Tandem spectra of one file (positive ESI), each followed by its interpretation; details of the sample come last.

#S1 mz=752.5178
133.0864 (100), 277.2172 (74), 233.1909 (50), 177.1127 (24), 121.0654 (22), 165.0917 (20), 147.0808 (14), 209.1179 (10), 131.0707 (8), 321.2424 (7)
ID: Tentatively CC(C)(C)CC(C)(C)c1ccc(OCCOCCOCCOCCOCCOCCOCCOCCOCCOCCOCCOCCO)cc1 or a related isomer (C38H70O13, [M+NH4]+). Observed at 5.6 min.
Annotated peaks: m/z 277.2172 C18H29O2+ | m/z 233.1909 C16H25O+ | m/z 209.1179 C12H17O3+ | m/z 177.1127 C8H17O4+ | m/z 165.0917 C10H13O2+ | m/z 147.0808 C10H11O+ | m/z 133.0864 C6H13O3+ | m/z 131.0707 C6H11O3+ | m/z 121.0654 C8H9O+
Chance of each structure for C38H70O13 [M+NH4]+: CC(C)(C)CC(C)(C)c1ccc(OCCOCCOCCOCCOCCOCCOCCOCCOCCOCCOCCOCCO)cc1 (0.42) | CCCCCCCCc1ccc(OCCOCCOCCOCCOCCOCCOCCOCCOCCOCCOCCOCCO)cc1 (0.17) | other (0.41)

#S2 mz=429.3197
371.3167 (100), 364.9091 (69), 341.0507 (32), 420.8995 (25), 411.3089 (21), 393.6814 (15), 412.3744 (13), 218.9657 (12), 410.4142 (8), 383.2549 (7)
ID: Tentative composition C22H46NaO6+. Another ion of the same compound would help confirm this. Much of the strong signal is not assigned to this ion. Observed at 5.6 min.

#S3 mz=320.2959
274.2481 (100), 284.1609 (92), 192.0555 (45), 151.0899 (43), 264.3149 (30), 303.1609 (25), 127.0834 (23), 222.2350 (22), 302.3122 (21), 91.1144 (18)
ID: Tentative composition C21H38NO+. This scan alone may not settle the call. Much of the strong signal is not assigned to this ion. Observed at 5.1 min.

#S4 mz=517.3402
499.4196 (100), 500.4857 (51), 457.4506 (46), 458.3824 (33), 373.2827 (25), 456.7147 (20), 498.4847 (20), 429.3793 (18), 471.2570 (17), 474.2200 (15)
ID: Tentative composition C28H45N4O5+. This scan alone may not settle the call. Much of the strong signal is not assigned to this ion. Observed at 4.8 min.

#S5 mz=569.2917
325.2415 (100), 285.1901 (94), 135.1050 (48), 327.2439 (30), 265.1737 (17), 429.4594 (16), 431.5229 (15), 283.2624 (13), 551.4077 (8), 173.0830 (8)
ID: Tentative composition C36H41O6+. This scan alone may not settle the call. Much of the strong signal is not assigned to this ion. Observed at 5.4 min.

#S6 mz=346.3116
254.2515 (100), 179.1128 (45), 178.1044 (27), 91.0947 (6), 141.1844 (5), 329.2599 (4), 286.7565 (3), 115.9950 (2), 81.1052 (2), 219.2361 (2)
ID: Tentative composition C23H40NO+. This scan alone may not settle the call. Much of the strong signal is not assigned to this ion. Observed at 5.1 min.

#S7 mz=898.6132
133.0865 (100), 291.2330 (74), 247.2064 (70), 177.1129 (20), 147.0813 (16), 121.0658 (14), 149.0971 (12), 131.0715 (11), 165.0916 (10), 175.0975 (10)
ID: Tentatively CCCCCCCCCc1ccc(OCCOCCOCCOCCOCCOCCOCCOCCOCCOCCOCCOCCOCCOCCOCCO)cc1 or a related isomer (C45H84O16, [M+NH4]+). Observed at 6.2 min.
Annotated peaks: m/z 291.2330 C19H31O2+ | m/z 247.2064 C17H27O+ | m/z 177.1129 C8H17O4+ | m/z 175.0975 C8H15O4+ | m/z 165.0916 C10H13O2+ | m/z 149.0971 C10H13O+ | m/z 147.0813 C10H11O+ | m/z 133.0865 C6H13O3+ | m/z 131.0715 C6H11O3+ | m/z 121.0658 C8H9O+
Chance of each structure for C45H84O16 [M+NH4]+: CCCCCCCCCc1ccc(OCCOCCOCCOCCOCCOCCOCCOCCOCCOCCOCCOCCOCCOCCOCCO)cc1 (0.25) | CCCCCC(C)(CC)c1ccc(OCCOCCOCCOCCOCCOCCOCCOCCOCCOCCOCCOCCOCCOCCOCCO)cc1 (0.04) | other (0.71)

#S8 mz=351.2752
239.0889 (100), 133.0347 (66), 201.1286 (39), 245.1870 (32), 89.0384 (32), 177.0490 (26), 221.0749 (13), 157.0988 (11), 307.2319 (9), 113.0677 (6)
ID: Composition C18H39O6+; not identified further. This scan alone may not settle the call. Much of the strong signal is not assigned to this ion. Observed at 4.9 min.

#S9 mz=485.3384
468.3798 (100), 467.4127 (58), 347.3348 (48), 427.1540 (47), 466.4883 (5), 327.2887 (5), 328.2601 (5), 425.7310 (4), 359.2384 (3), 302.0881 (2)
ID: Tentative composition C29H45N2O4+. This scan alone may not settle the call. Much of the strong signal is not assigned to this ion. Observed at 6.0 min.

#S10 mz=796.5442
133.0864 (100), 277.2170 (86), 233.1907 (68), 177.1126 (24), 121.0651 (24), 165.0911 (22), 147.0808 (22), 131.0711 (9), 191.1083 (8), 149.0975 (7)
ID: C40H78NO14+; most likely C40H74O14 as [M+NH4]+. No structure assigned. Observed at 5.6 min.
Annotated peaks: m/z 277.2170 C18H29O2+ | m/z 233.1907 C16H25O+ | m/z 191.1083 C12H15O2+ | m/z 177.1126 C8H17O4+ | m/z 165.0911 C10H13O2+ | m/z 149.0975 C10H13O+ | m/z 147.0808 C10H11O+ | m/z 133.0864 C6H13O3+ | m/z 131.0711 C6H11O3+ | m/z 121.0651 C8H9O+
Chance of each structure for C40H74O14 [M+NH4]+: Triton X-100.13, CC(C)(C)CC(C)(C)c1ccc(OCCOCCOCCOCCOCCOCCOCCOCCOCCOCCOCCOCCOCCO)cc1 (0.46) | CCCCCCCCc1ccc(OCCOCCOCCOCCOCCOCCOCCOCCOCCOCCOCCOCCOCCO)cc1 (0.13) | other (0.41)

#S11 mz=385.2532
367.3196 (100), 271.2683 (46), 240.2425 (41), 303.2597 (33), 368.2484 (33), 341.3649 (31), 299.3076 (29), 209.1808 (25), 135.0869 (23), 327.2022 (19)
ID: Tentative composition C20H37N2O3S+. This scan alone may not settle the call. Much of the strong signal is not assigned to this ion. Observed at 5.4 min.

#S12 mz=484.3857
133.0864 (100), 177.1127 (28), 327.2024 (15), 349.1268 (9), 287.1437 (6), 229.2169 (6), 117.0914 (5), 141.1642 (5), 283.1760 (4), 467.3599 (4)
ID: Tentatively CCCCCCCCCCOCCOCCOCCOCCOCCOCCOCCO or a related isomer (C24H50O8, [M+NH4]+). Likely class: Organooxygen compounds. Observed at 6.1 min.
Annotated peaks: m/z 467.3599 C24H51O8+ | m/z 327.2024 C14H31O8+ | m/z 283.1760 C12H27O7+ | m/z 229.2169 C14H29O2+ | m/z 177.1127 C8H17O4+ | m/z 141.1642 C10H21+ | m/z 133.0864 C6H13O3+ | m/z 117.0914 C6H13O2+
Chance of each structure for C24H50O8 [M+NH4]+: CCCCCCCCCCOCCOCCOCCOCCOCCOCCOCCO (0.55) | CC(C)CCCCCCCOCCOCCOCCOCCOCCOCCOCCO (0.04) | other (0.41)

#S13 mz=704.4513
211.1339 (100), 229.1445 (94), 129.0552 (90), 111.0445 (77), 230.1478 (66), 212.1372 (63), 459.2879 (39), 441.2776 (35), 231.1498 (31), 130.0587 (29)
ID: Tentative composition C36H64NO12+. What was isolated is the M+2 isotope of that ion. Observed at 6.2 min.

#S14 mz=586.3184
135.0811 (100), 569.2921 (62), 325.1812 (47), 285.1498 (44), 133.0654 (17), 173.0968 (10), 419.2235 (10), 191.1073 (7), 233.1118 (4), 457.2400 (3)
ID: Tentatively CC(C)(c1ccc(O)cc1)c1ccc(OCC(O)COc2ccc(C(C)(C)c3ccc(OCC4CO4)cc3)cc2)cc1 or a related isomer (C36H40O6, [M+NH4]+). Likely class: Benzene and substituted derivatives. Observed at 5.4 min.
Annotated peaks: m/z 569.2921 C36H41O6+ | m/z 419.2235 C27H31O4+ | m/z 325.1812 C21H25O3+ | m/z 285.1498 C18H21O3+ | m/z 191.1073 C12H15O2+ | m/z 173.0968 C12H13O+ | m/z 135.0811 C9H11O+ | m/z 133.0654 C9H9O+
Chance of each structure for C36H40O6 [M+NH4]+: CC(C)(c1ccc(O)cc1)c1ccc(OCC(O)COc2ccc(C(C)(C)c3ccc(OCC4CO4)cc3)cc2)cc1 (0.39) | CC1(C)c2ccc(cc2)OCC(O)COc2ccc(cc2)C(C)(C)c2ccc(cc2)OCC(O)COc2ccc1cc2 (0.32) | other (0.29)

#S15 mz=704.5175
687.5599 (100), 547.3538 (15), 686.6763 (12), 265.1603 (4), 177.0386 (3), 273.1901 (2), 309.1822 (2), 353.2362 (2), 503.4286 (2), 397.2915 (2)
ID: Composition C34H74NO13+; not identified further. This scan alone may not settle the call. Much of the strong signal is not assigned to this ion. Observed at 5.6 min.

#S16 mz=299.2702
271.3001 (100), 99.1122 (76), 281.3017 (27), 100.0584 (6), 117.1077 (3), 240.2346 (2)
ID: Composition C17H35N2O2+; not identified further. This scan alone may not settle the call. Much of the strong signal is not assigned to this ion. Observed at 5.7 min.

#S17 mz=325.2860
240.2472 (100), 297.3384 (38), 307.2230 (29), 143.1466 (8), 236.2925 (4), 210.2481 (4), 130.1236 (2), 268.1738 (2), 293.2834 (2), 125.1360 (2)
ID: Tentative composition C19H37N2O2+. Much of the strong signal is not assigned to this ion. Observed at 5.6 min.

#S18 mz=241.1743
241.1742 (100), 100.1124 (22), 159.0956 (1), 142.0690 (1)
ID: [M+H]+ of C13H24N2S, probably N,N'-Dicyclohexylthiourea, S=C(NC1CCCCC1)NC1CCCCC1. Likely class: Thioureas. Observed at 4.7 min.
Annotated peaks: m/z 241.1742 C13H25N2S+ (precursor) | m/z 159.0956 C7H15N2S+ (piece *NC(=S)NC1CCCCC1) | m/z 100.1124 C6H14N+ (piece *NC1CCCCC1)
Chance of each structure for C13H24N2S [M+H]+: N,N'-Dicyclohexylthiourea, S=C(NC1CCCCC1)NC1CCCCC1 (0.83) | other (0.17)

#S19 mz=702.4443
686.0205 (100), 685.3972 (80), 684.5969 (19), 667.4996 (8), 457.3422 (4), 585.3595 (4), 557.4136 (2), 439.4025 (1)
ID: Tentative composition C36H64NO12+. This scan alone may not settle the call. Much of the strong signal is not assigned to this ion. Observed at 6.1 min.

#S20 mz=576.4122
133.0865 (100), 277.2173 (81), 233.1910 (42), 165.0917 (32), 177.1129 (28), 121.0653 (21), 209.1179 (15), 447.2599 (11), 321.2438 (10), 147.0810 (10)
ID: Tentatively Anapoe-X-114, CC(C)(C)CC(C)(C)c1ccc(OCCOCCOCCOCCOCCOCCOCCOCCO)cc1 (C30H54O9, [M+NH4]+). Observed at 6.0 min.
Annotated peaks: m/z 447.2599 C22H39O9+ | m/z 277.2173 C18H29O2+ | m/z 233.1910 C16H25O+ | m/z 209.1179 C12H17O3+ | m/z 177.1129 C8H17O4+ | m/z 165.0917 C10H13O2+ | m/z 147.0810 C10H11O+ | m/z 133.0865 C6H13O3+ | m/z 121.0653 C8H9O+
Chance of each structure for C30H54O9 [M+NH4]+: Anapoe-X-114, CC(C)(C)CC(C)(C)c1ccc(OCCOCCOCCOCCOCCOCCOCCOCCO)cc1 (0.61) | other (0.39)

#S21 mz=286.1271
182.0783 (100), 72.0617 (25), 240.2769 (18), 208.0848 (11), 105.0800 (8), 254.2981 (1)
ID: Composition C17H20NOS+; not identified further. This scan alone may not settle the call. Much of the strong signal is not assigned to this ion. Observed at 5.4 min.

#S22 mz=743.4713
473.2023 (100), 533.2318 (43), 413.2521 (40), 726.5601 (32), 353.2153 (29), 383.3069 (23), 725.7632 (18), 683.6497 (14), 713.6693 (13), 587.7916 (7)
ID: Tentative composition C38H67N2O12+. Another ion of the same compound would help confirm this. Observed at 6.2 min.

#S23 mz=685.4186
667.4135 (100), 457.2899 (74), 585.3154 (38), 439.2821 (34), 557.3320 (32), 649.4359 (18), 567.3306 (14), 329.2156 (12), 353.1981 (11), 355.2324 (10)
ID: Tentative composition C36H61O12+. This scan alone may not settle the call. Much of the strong signal is not assigned to this ion. Observed at 6.2 min.

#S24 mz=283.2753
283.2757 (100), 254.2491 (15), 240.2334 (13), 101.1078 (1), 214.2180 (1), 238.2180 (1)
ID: C17H35N2O+; most likely C17H34N2O as [M+H]+. No structure assigned. Observed at 5.6 min.
Annotated peaks: m/z 283.2757 C17H35N2O+ (precursor) | m/z 254.2491 C16H32NO+ | m/z 240.2334 C15H30NO+ | m/z 214.2180 C13H28NO+ | m/z 101.1078 C5H13N2+
Chance of each structure for C17H34N2O [M+H]+: 1-(1,4-diazepan-1-yl)dodecan-1-one, CCCCCCCCCCCC(=O)N1CCCNCC1 (0.10) | N-methyl-N-pyrrolidin-3-yldodecanamide, CCCCCCCCCCCC(=O)N(C)C1CCNC1 (0.04) | other (0.86)

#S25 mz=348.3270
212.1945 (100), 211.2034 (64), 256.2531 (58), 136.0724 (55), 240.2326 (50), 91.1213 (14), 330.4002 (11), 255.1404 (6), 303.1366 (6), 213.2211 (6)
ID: Tentative composition C23H42NO+. Much of the strong signal is not assigned to this ion. Observed at 5.5 min.

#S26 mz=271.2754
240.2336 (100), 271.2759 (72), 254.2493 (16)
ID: Tentatively N-[3-(methylamino)propyl]dodecanamide, CCCCCCCCCCCC(=O)NCCCNC or a related isomer (C16H34N2O, [M+H]+). Observed at 6.2 min.
Annotated peaks: m/z 271.2759 C16H35N2O+ (precursor) | m/z 254.2493 C16H32NO+ | m/z 240.2336 C15H30NO+
Chance of each structure for C16H34N2O [M+H]+: N-[3-(methylamino)propyl]dodecanamide, CCCCCCCCCCCC(=O)NCCCNC (0.67) | other (0.33)

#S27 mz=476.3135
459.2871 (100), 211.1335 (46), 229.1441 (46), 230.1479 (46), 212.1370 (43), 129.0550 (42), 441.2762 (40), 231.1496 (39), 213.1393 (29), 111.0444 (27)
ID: Mass differences fit NH3 to 459.2871, H2O + NH3 to 441.2762. Ranked ion formulas (unconfirmed): C26H42N3O5+ 0.86. Assuming C26H42N3O5+: peaks explained: 459.2871 C26H39N2O5+, 441.2762 C26H37N2O4+, 231.1496 C14H19N2O+, 229.1441 C12H21O4+, 213.1393 C14H17N2+, 211.1335 C12H19O3+, 129.0550 C6H9O3+, 111.0444 C6H7O2+. Observed at 4.8 min.

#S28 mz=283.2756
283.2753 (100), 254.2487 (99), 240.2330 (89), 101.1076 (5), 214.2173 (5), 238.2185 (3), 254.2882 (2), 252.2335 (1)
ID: C17H35N2O+; most likely C17H34N2O as [M+H]+. No structure assigned. Observed at 5.1 min.
Annotated peaks: m/z 283.2753 C17H35N2O+ (precursor) | m/z 254.2487 C16H32NO+ | m/z 240.2330 C15H30NO+ | m/z 214.2173 C13H28NO+ | m/z 101.1076 C5H13N2+
Chance of each structure for C17H34N2O [M+H]+: 1-(1,4-diazepan-1-yl)dodecan-1-one, CCCCCCCCCCCC(=O)N1CCCNCC1 (0.10) | N-methyl-N-pyrrolidin-3-yldodecanamide, CCCCCCCCCCCC(=O)N(C)C1CCNC1 (0.04) | other (0.86)

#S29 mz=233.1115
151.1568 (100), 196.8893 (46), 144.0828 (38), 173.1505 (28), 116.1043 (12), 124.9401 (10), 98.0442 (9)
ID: Composition C13H17N2S+; not identified further. This scan alone may not settle the call. Much of the strong signal is not assigned to this ion. Observed at 5.3 min.

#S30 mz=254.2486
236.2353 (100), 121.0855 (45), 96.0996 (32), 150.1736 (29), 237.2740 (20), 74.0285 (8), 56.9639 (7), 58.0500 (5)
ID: Tentative composition C16H32NO+. Much of the strong signal is not assigned to this ion. Observed at 5.7 min.

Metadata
Sample origin: Homo sapiens
Mass spectrometer: LTQ Orbitrap Velos
Time: 48 h
Treatment: GFP plasmid
Material: cells
Strain: HEK293T
Dataset: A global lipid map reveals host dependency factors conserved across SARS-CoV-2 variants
